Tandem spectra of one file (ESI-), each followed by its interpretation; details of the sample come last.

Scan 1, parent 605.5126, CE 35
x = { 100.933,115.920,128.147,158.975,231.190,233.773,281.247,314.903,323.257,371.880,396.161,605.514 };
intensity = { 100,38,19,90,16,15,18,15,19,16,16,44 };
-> Likely inorganic or metal-containing ion. Confidence 0.65. The spectrum may be mixed. RT 257 s.

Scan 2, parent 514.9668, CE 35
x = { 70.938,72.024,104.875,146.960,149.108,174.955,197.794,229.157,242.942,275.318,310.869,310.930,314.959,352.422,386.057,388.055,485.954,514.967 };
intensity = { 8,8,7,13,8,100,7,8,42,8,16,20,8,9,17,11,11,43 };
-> Likely inorganic or metal-containing ion. Confidence 0.80. The spectrum may be mixed. RT 280 s.

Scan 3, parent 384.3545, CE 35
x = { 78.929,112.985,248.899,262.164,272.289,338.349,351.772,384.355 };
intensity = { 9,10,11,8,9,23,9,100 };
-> Ion formula C24H47O3-; adduct and structure open. The selected precursor is its M+1 isotope peak. The spectrum may be mixed. RT 284 s.

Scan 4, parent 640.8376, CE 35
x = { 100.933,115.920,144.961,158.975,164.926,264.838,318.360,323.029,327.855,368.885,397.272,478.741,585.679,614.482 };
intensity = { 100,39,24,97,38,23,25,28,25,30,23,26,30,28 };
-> Likely inorganic or metal-containing ion. Confidence 0.65. The spectrum may be mixed. RT 338 s.

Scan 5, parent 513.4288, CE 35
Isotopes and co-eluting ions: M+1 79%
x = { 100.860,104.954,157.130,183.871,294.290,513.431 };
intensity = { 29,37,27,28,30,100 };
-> Ion formula probably C34H57O3-. This ion alone may not settle the call. RT 344 s.

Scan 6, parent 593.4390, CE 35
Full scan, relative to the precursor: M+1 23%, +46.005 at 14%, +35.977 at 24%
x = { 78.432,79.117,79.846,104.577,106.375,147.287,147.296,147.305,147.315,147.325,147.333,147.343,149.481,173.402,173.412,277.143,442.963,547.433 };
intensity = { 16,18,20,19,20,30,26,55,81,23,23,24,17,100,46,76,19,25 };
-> Ion formula probably C35H61O7-. This scan alone may not settle the call. Much of the strong signal is not assigned to this ion. RT 400 s.

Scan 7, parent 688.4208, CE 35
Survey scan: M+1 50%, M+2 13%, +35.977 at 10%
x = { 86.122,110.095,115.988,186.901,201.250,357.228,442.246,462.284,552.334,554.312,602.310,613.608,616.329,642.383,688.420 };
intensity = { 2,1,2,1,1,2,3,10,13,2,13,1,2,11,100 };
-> Ranked ion formulas (unconfirmed): C42H58NO7- (score 0.49, explains 73%). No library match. RT 448 s.

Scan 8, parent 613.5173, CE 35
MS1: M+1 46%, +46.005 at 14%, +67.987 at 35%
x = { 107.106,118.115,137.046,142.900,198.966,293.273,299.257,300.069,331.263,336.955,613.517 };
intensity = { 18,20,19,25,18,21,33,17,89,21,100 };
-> Tentatively 12-hydroxy stearic acid-C22:4, CCCCCC=CCC=CCC=CCC=CCCCCCC(=O)OC(CCCCCC)CCCCCCCCCCC(=O)O or a related isomer (C40H70O4, [M-H]-). RT 450 s.

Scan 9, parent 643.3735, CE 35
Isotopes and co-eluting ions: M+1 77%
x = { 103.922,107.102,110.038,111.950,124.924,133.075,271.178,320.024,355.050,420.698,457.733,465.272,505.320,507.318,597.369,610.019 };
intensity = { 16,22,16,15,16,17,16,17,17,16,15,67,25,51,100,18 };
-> Mass differences fit CH2O2 to 597.369. Ranked ion formulas (unconfirmed): C39H51N2O6- (score 0.19, explains 59%). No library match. RT 451 s.

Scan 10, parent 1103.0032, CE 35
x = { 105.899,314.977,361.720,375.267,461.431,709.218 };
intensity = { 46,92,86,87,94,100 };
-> Ion formula probably C70H133O8-. The selected precursor is its M+1 isotope peak. RT 475 s.

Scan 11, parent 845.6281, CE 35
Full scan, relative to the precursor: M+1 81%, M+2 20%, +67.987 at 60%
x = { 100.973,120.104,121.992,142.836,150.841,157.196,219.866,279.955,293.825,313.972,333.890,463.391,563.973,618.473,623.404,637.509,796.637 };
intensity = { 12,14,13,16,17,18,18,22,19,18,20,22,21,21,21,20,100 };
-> Formula: undetermined. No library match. RT 502 s.

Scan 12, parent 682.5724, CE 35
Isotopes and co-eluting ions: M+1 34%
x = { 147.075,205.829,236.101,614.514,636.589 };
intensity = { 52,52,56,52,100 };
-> Likely inorganic or metal-containing ion. Confidence 0.65. RT 567 s.

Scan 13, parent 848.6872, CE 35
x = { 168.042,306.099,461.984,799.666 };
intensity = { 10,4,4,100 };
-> A weak lead: SM 41:0;O2, C46H95N2O6P, [M+HCOO]-. The selected precursor is its M+1 isotope peak. Confidence 0.56. The spectrum may be mixed. RT 577 s.

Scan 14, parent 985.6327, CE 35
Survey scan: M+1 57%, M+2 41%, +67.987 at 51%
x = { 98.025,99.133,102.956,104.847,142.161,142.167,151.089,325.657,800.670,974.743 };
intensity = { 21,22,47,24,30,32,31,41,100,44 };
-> Formula: undetermined. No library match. RT 578 s.

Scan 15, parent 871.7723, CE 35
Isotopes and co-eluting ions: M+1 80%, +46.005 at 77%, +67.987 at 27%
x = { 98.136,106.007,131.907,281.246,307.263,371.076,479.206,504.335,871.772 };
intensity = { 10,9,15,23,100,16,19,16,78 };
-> Ion formula probably C56H103O6-. Confidence 0.57. RT 657 s.
Peaks: 281.246 C18H33O2- | 307.263 C20H35O2- | 871.772 C56H103O6- precursor

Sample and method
Organism or sample type: Homo sapiens
Acquired on: Obitrap ID-X Tribrid
Sample metadata: decomposition stage: Skeletonised; method: HILIC, negative ESI, metabolomics; material: tibial bone; time: 790 days post-mortem; clinical group: deceased body donor
Dataset: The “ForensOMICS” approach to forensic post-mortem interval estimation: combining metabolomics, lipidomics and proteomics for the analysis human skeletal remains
